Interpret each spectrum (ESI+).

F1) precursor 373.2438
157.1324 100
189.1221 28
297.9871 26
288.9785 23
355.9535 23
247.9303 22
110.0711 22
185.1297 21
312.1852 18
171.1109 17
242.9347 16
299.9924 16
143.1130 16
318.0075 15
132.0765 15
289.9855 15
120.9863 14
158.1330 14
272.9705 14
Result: Ion formula probably C17H33N4O5+. Elutes at 3.8 min.

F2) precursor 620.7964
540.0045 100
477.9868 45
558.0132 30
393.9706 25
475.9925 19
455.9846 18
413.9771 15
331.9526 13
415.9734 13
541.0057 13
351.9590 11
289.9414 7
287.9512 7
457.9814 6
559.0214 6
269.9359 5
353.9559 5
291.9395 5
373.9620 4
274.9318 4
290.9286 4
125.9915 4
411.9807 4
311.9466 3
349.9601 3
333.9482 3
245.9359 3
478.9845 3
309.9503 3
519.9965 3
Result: Likely inorganic or metal-containing ion. Confidence 0.80. Elutes at 4.3 min.

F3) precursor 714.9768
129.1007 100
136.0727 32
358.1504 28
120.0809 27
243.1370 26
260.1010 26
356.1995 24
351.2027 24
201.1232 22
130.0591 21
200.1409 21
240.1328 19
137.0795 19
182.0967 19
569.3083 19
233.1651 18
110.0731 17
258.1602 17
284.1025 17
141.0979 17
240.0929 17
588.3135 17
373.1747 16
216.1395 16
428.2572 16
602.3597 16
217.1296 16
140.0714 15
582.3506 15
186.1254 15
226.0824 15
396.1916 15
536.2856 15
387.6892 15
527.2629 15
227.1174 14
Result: By mass alone: 140.0714 C7H10NO2+, 120.0809 C8H10N+. Possible markers: 120.0809 (phenylalanine immonium). Elutes at 5.6 min.

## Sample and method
Species: Homo sapiens
Acquired on: maXis
Preparation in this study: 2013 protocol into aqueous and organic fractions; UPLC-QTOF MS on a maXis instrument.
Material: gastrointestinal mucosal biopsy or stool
Method: aqueous extract, maXis
Data set: Human dataset
